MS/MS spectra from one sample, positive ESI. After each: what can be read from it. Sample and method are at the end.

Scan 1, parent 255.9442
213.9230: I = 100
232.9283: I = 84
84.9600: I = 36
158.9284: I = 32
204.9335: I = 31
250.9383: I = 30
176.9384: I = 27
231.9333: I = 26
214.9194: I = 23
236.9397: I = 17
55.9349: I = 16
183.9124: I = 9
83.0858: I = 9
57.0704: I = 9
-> Likely inorganic or metal-containing ion. tR 0.1 min.

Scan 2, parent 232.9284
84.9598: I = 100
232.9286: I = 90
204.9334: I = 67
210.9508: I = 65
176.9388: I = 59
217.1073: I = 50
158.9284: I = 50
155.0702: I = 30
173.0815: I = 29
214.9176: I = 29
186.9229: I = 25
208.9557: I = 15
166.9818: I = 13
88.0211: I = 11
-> Likely inorganic or metal-containing ion. tR 0.1 min.

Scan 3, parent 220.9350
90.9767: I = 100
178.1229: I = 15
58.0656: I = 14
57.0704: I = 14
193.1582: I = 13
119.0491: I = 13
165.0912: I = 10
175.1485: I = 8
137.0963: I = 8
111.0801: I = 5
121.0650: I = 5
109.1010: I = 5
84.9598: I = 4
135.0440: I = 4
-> Unknown. tR 0.1 min.

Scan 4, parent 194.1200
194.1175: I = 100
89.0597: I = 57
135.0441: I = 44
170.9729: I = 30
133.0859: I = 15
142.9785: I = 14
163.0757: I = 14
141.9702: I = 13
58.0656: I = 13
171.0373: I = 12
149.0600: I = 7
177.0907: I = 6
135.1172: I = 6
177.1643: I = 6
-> C11H16NO2+; most likely C11H15NO2 as [M+H]+. No structure assigned. tR 0.2 min.
Fragment ions: m/z 58.0656 C3H8N+; m/z 135.0441 C8H7O2+ loss of C3H9N; m/z 135.1172 C10H15+ loss of CHNO2; m/z 149.0600 C9H9O2+ loss of C2H7N; m/z 163.0757 C10H11O2+ loss of CH5N; m/z 177.0907 C11H13O2+ loss of NH3; m/z 194.1175 C11H16NO2+ precursor

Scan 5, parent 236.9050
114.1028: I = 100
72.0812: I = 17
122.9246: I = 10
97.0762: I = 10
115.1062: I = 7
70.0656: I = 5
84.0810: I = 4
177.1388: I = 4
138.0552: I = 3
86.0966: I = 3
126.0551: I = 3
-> Unassigned. tR 0.3 min.

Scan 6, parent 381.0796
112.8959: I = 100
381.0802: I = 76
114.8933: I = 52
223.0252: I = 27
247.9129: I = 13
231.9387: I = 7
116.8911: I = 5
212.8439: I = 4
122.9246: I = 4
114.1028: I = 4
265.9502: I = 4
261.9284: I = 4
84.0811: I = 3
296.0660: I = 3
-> Likely inorganic or metal-containing ion. tR 0.3 min.

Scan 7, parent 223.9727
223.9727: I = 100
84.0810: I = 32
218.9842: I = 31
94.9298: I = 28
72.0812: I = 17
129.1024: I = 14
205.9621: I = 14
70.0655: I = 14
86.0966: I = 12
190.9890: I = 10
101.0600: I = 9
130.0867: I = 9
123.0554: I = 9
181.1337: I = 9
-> Losses from the precursor: H2O to 205.9621, C5H7NO3 to 94.9298. tR 0.3 min.

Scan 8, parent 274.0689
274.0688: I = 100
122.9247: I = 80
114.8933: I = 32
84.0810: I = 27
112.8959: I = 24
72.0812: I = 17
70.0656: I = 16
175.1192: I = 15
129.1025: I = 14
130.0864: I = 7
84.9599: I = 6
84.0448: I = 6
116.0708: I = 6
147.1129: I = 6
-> Low-mass fragments fit 116.0708 C5H10NO2+, 84.0810 C5H10N+, 84.0448 C4H6NO+, 72.0812 C4H10N+, 70.0656 C4H8N+. Possible markers: 84.0810 (lysine or pipecolate immonium), 70.0656 (proline immonium). tR 0.3 min.

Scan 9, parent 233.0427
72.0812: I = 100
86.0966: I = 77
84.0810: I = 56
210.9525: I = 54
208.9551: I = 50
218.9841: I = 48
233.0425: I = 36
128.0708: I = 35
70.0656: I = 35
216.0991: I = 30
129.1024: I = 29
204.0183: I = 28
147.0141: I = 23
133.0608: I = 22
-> Low-mass fragments fit 84.0810 C5H10N+, 72.0812 C4H10N+, 70.0656 C4H8N+. Possible markers: 84.0810 (lysine or pipecolate immonium), 70.0656 (proline immonium). tR 0.3 min.

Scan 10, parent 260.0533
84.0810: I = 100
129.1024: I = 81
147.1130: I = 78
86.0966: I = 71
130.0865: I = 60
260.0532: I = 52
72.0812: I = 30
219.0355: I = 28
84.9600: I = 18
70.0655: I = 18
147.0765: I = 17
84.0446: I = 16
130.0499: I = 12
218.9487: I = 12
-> Best ion formula, uncertain: C11H11NNaO5+. This ion alone may not settle the call. Much of the strong signal is not assigned to this ion. tR 0.3 min.

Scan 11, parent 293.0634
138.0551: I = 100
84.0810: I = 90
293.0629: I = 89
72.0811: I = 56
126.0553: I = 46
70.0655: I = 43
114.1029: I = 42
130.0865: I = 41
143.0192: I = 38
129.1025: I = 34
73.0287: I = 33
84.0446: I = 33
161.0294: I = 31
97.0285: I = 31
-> Low-mass fragments fit 84.0810 C5H10N+, 84.0446 C4H6NO+, 73.0287 C3H5O2+, 72.0811 C4H10N+, 70.0655 C4H8N+. Possible markers: 84.0810 (lysine or pipecolate immonium), 84.0446 (glutamate or glutamine fragment), 70.0655 (proline immonium). tR 0.3 min.

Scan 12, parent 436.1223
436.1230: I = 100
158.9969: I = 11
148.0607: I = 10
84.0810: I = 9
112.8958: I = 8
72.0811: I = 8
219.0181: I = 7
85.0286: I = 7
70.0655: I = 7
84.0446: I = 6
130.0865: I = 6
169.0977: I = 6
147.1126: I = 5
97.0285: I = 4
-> C15H27KNO11+; most likely C15H27NO11 as [M+K]+. No structure assigned. Likely class: Organooxygen compounds. This ion alone may not settle the call. tR 0.3 min.
Fragment ions: m/z 70.0655 C4H8N+; m/z 72.0811 C4H10N+; m/z 84.0446 C4H6NO+; m/z 84.0810 C5H10N+; m/z 85.0286 C4H5O2+; m/z 97.0285 C5H5O2+; m/z 130.0865 C6H12NO2+; m/z 148.0607 C5H10NO4+; m/z 436.1230 C15H27KNO11+ precursor

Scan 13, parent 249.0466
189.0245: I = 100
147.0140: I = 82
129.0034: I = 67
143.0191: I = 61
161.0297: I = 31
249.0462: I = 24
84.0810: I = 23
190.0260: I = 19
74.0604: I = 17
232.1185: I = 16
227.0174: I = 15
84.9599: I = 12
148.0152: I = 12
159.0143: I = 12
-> Losses from the precursor: C2H4O2 to 189.0245. Formula candidates: C6H9N4O7+, score 0.55. If right, neutral C6H8N4O7, [M+H]+. Under C6H9N4O7+: peaks explained: 189.0245 C4H5N4O5+, 74.0604 C3H8NO+. tR 0.3 min.

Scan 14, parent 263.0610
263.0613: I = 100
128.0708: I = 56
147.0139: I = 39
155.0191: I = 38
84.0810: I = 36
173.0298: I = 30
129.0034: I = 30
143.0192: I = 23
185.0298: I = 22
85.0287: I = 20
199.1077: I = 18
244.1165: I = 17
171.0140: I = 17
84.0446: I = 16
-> Low-mass fragments fit 84.0446 C4H6NO+. Possible markers: 84.0446 (glutamate or glutamine fragment). tR 0.3 min.

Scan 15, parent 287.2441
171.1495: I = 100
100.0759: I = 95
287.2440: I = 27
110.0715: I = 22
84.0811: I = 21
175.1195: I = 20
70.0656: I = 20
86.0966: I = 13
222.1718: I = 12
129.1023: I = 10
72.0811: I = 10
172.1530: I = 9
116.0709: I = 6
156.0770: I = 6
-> Tentatively N1,N12-Diacetylspermine, CC(=O)NCCCNCCCCNCCCNC(C)=O (C14H30N4O2, [M+H]+). Likely class: Carboximidic acids and derivatives. tR 0.3 min.
Fragment ions: m/z 70.0656 C4H8N+; m/z 72.0811 C4H10N+; m/z 84.0811 C5H10N+; m/z 86.0966 C5H12N+; m/z 100.0759 C5H10NO+; m/z 110.0715 C5H8N3+; m/z 116.0709 C5H10NO2+; m/z 129.1023 C6H13N2O+; m/z 156.0770 C6H10N3O2+; m/z 171.1495 C9H19N2O+; m/z 175.1195 C6H15N4O2+; m/z 222.1718 C13H22N2O+•; m/z 287.2440 C14H31N4O2+ precursor
Ranked candidates for C14H30N4O2 [M+H]+: N1,N12-Diacetylspermine, CC(=O)NCCCNCCCCNCCCNC(C)=O, p=0.69; other, p=0.31

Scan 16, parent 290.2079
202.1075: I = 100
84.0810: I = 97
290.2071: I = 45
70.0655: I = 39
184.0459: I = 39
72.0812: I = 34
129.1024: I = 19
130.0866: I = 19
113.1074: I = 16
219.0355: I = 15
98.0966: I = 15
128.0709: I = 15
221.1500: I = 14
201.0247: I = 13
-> Low-mass fragments fit 113.1074 C6H13N2+, 98.0966 C6H12N+, 84.0810 C5H10N+, 72.0812 C4H10N+, 70.0655 C4H8N+. Possible markers: 84.0810 (lysine or pipecolate immonium), 70.0655 (proline immonium). Formula candidates: C13H28N3O4+, score 0.16. tR 0.3 min.

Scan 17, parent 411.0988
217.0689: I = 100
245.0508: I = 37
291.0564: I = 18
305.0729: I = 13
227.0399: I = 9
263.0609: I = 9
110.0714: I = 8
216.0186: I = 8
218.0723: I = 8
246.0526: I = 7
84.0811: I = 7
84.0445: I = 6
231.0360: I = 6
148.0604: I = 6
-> Low-mass fragments fit 84.0811 C5H10N+, 84.0445 C4H6NO+. Formula candidates: C19H20N2NaO5S+, score 0.10. tR 0.3 min.

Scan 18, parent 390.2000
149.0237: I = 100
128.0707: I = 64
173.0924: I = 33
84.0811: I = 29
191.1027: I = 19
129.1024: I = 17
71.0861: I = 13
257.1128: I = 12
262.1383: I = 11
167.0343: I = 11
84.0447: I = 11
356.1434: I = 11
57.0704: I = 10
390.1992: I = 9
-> Tentatively CC(N)C(=O)NC(CCC(=O)NC(CCCC(N)C(=O)O)C(=O)O)C(N)=O or a related isomer (C15H27N5O7, [M+H]+). Likely class: Carboxylic acids and derivatives. tR 0.3 min.
Fragment ions: m/z 57.0704 C4H9+; m/z 71.0861 C5H11+; m/z 84.0447 C4H6NO+; m/z 84.0811 C5H10N+; m/z 128.0707 C6H10NO2+; m/z 129.1024 C6H13N2O+; m/z 149.0237 C8H5O3+; m/z 173.0924 C7H13N2O3+; m/z 191.1027 C7H15N2O4+; m/z 257.1128 C11H17N2O5+; m/z 262.1383 C10H20N3O5+; m/z 390.1992 C15H28N5O7+ precursor
Ranked candidates for C15H27N5O7 [M+H]+: CC(N)C(=O)NC(CCC(=O)NC(CCCC(N)C(=O)O)C(=O)O)C(N)=O, p=0.40; CC(N)C(=O)NC(CCC(=O)NC(CCCC(N)C(N)=O)C(=O)O)C(=O)O (in silico), p=0.04; other, p=0.56

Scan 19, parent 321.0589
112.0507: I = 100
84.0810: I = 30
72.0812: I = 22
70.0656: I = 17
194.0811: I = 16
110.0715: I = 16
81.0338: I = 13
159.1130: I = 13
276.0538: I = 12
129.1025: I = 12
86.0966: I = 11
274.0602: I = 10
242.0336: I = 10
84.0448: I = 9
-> Low-mass fragments fit 86.0966 C5H12N+, 84.0810 C5H10N+, 84.0448 C4H6NO+, 72.0812 C4H10N+, 70.0656 C4H8N+. Possible markers: 84.0810 (lysine or pipecolate immonium), 70.0656 (proline immonium). Formula candidates: C9H14N4O7P+, score 0.12. tR 0.4 min.

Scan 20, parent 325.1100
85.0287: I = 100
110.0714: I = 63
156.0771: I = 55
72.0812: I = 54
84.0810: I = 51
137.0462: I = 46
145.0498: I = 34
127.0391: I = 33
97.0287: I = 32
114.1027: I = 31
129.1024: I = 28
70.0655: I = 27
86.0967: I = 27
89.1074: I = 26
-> Low-mass fragments fit 89.1074 C4H13N2+, 86.0967 C5H12N+, 85.0287 C4H5O2+, 84.0810 C5H10N+, 72.0812 C4H10N+, 70.0655 C4H8N+. Possible markers: 86.0967 (leucine or isoleucine immonium), 84.0810 (lysine or pipecolate immonium), 70.0655 (proline immonium). tR 0.4 min.

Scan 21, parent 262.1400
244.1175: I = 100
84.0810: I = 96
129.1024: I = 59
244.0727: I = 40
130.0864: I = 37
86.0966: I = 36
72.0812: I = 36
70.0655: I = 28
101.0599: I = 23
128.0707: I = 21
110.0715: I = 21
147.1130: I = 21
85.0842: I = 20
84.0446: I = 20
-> Best ion formula, uncertain: C10H20N3O5+. Likely class: Carboxylic acids and derivatives. tR 0.4 min.
Fragment ions: m/z 70.0655 C4H8N+; m/z 72.0812 C4H10N+; m/z 84.0446 C4H6NO+; m/z 84.0810 C5H10N+; m/z 86.0966 C5H12N+; m/z 101.0599 C5H9O2+; m/z 110.0715 C5H8N3+; m/z 128.0707 C6H10NO2+; m/z 129.1024 C6H13N2O+; m/z 130.0864 C6H12NO2+; m/z 147.1130 C6H15N2O2+

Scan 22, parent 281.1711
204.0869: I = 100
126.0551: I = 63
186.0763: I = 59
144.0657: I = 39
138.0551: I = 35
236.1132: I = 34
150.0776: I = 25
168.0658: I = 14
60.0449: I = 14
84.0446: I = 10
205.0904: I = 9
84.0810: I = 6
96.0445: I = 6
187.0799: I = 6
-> Best ion formula, uncertain: C11H25N2O6+. tR 0.4 min.
Fragment ions: m/z 60.0449 C2H6NO+; m/z 84.0446 C4H6NO+; m/z 84.0810 C5H10N+; m/z 96.0445 C5H6NO+; m/z 126.0551 C6H8NO2+; m/z 138.0551 C7H8NO2+; m/z 144.0657 C6H10NO3+; m/z 168.0658 C8H10NO3+; m/z 186.0763 C8H12NO4+ loss of C3H13NO2; m/z 204.0869 C8H14NO5+ loss of C3H11NO; m/z 236.1132 C9H18NO6+ loss of C2H7N
Ranked candidates for C11H21NO6 [M+NH4]+: CC(=O)NC1C(OC(C)C)OC(CO)C(O)C1O, p=0.23; CCCOC1OC(CO)C(O)C(O)C1NC(C)=O, p=0.09; other, p=0.68

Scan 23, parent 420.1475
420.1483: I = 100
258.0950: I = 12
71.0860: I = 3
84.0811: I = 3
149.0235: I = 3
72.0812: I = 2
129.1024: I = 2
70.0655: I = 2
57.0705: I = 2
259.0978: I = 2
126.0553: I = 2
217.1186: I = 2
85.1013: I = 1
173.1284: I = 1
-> Tentatively COC1OC(CO)C(OC2OC(CO)C(O)C(O)C2NC(C)=O)C(O)C1O or a related isomer (C15H27NO11, [M+Na]+). Likely class: Organooxygen compounds. This ion alone may not settle the call. tR 0.4 min.
Fragment ions: m/z 57.0705 C4H9+; m/z 70.0655 C4H8N+; m/z 71.0860 C5H11+; m/z 72.0812 C4H10N+; m/z 84.0811 C5H10N+; m/z 85.1013 C6H13+; m/z 126.0553 C6H8NO2+; m/z 149.0235 C8H5O3+; m/z 217.1186 C12H18NaO2+; m/z 258.0950 C9H17NNaO6+; m/z 420.1483 C15H27NNaO11+ precursor

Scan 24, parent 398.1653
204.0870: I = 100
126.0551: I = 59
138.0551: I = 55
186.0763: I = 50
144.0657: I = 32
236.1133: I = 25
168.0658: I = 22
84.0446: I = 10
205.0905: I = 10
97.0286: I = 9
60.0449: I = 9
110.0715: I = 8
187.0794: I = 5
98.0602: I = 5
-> C15H28NO11+; most likely C15H27NO11 as [M+H]+. No structure assigned. Likely class: Organooxygen compounds. tR 0.4 min.
Fragment ions: m/z 60.0449 C2H6NO+; m/z 84.0446 C4H6NO+; m/z 97.0286 C5H5O2+; m/z 98.0602 C5H8NO+; m/z 126.0551 C6H8NO2+; m/z 138.0551 C7H8NO2+; m/z 144.0657 C6H10NO3+; m/z 168.0658 C8H10NO3+; m/z 186.0763 C8H12NO4+; m/z 204.0870 C8H14NO5+; m/z 236.1133 C9H18NO6+
Ranked candidates for C15H27NO11 [M+H]+: COC1OC(CO)C(O)C(OC2OC(CO)C(O)C(O)C2O)C1NC(C)=O, p=0.16; beta-Galp-(1->4)-GlcpNAc-OMe, COC1OC(CO)C(OC2OC(CO)C(O)C(O)C2O)C(O)C1NC(C)=O, p=0.08; other, p=0.76

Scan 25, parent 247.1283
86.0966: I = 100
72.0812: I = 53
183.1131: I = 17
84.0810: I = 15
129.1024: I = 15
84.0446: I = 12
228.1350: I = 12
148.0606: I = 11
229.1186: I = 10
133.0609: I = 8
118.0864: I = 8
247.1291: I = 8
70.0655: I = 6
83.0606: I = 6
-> C10H19N2O5+; most likely C10H18N2O5 as [M+H]+. No structure assigned. Likely class: Carboxylic acids and derivatives. tR 0.4 min.
Fragment ions: m/z 70.0655 C4H8N+; m/z 72.0812 C4H10N+; m/z 83.0606 C4H7N2+; m/z 84.0446 C4H6NO+; m/z 84.0810 C5H10N+; m/z 86.0966 C5H12N+; m/z 118.0864 C5H12NO2+; m/z 129.1024 C6H13N2O+; m/z 133.0609 C4H9N2O3+; m/z 148.0606 C5H10NO4+ loss of C5H9NO; m/z 183.1131 C9H15N2O2+ loss of CH2O2 + H2O; m/z 229.1186 C10H17N2O4+ loss of H2O; m/z 247.1291 C10H19N2O5+ precursor
Ranked candidates for C10H18N2O5 [M+H]+: Ile-Asp, CCC(C)C(N)C(=O)NC(CC(=O)O)C(=O)O, p=0.13; Leu-Asp, CC(C)CC(N)C(=O)NC(CC(=O)O)C(=O)O, p=0.11; Asp-Ile, CCC(C)C(NC(=O)C(N)CC(=O)O)C(=O)O, p=0.07; other, p=0.69

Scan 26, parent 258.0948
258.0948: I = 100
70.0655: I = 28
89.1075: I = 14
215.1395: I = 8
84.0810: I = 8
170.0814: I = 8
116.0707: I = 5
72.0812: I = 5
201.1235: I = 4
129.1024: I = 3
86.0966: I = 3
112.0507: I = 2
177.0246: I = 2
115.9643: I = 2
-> Tentatively Methyl 2-acetamido-2-deoxy-glucopyranoside, COC1OC(CO)C(O)C(O)C1NC(C)=O or a related isomer (C9H17NO6, [M+Na]+). Likely class: Organooxygen compounds. This ion alone may not settle the call. tR 0.4 min.
Fragment ions: m/z 70.0655 C4H8N+; m/z 72.0812 C4H10N+; m/z 84.0810 C5H10N+; m/z 86.0966 C5H12N+; m/z 116.0707 C5H10NO2+; m/z 170.0814 C8H12NO3+ loss of CH5NaO3; m/z 258.0948 C9H17NNaO6+ precursor

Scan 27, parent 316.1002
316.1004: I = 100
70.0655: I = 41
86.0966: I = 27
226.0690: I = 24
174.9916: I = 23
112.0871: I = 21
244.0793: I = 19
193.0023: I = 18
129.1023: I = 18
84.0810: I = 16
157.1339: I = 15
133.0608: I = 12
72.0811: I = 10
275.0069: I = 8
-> Tentatively N-Acetylmuramic Acid, CC(=O)NC1C(O)OC(CO)C(O)C1OC(C)C(=O)O (C11H19NO8, [M+Na]+). Likely class: Organooxygen compounds. This ion alone may not settle the call. tR 0.4 min.
Fragment ions: m/z 70.0655 C4H8N+; m/z 72.0811 C4H10N+; m/z 84.0810 C5H10N+; m/z 86.0966 C5H12N+; m/z 226.0690 C8H13NNaO5+ loss of C3H6O3; m/z 244.0793 C8H15NNaO6+ loss of C3H4O2; m/z 316.1004 C11H19NNaO8+ precursor

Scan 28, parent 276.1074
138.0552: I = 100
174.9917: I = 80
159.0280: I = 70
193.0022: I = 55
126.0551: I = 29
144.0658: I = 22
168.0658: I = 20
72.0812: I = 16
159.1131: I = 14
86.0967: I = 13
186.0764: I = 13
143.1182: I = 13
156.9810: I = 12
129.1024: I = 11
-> Tentatively N-Acetylmuramic Acid, CC(=O)NC1C(O)OC(CO)C(O)C1OC(C)C(=O)O (C11H19NO8, [M+H-H2O]+). Likely class: Organooxygen compounds. tR 0.4 min.
Fragment ions: m/z 72.0812 C4H10N+; m/z 86.0967 C5H12N+; m/z 126.0551 C6H8NO2+; m/z 138.0552 C7H8NO2+; m/z 144.0658 C6H10NO3+; m/z 159.0280 C6H7O5+; m/z 168.0658 C8H10NO3+; m/z 186.0764 C8H12NO4+ loss of C3H6O3
Ranked candidates: N-Acetylmuramic Acid, CC(=O)NC1C(O)OC(CO)C(O)C1OC(C)C(=O)O as [M+H-H2O]+, p=0.66; CC(O)=NC1C2OCC(O2)C(O)C1OC(C)C(=O)O as [M+H]+, p=0.17; other, p=0.17

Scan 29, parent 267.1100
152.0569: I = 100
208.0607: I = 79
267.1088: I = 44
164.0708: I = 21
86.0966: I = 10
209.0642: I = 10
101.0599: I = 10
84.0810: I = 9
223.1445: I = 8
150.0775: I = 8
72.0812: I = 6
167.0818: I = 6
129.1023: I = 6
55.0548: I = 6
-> Best ion formula, uncertain: C11H15N4O4+. This spectrum alone may not be enough to confirm it. tR 0.4 min.
Fragment ions: m/z 55.0548 C4H7+; m/z 72.0812 C4H10N+; m/z 84.0810 C5H10N+; m/z 86.0966 C5H12N+; m/z 101.0599 C5H9O2+; m/z 164.0708 C9H10NO2+; m/z 167.0818 C8H11N2O2+; m/z 208.0607 C10H10NO4+ loss of CH5N3; m/z 267.1088 C11H15N4O4+ precursor
Ranked candidates for C11H14N4O4 [M+H]+: O=C1CCC(C(=O)NC(Cc2cnc[nH]2)C(=O)O)N1, p=0.34; other, p=0.66

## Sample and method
Sample origin: Rattus norvegicus
MS platform: Q Exactive
Material: feces
Study: ONR RatStudy
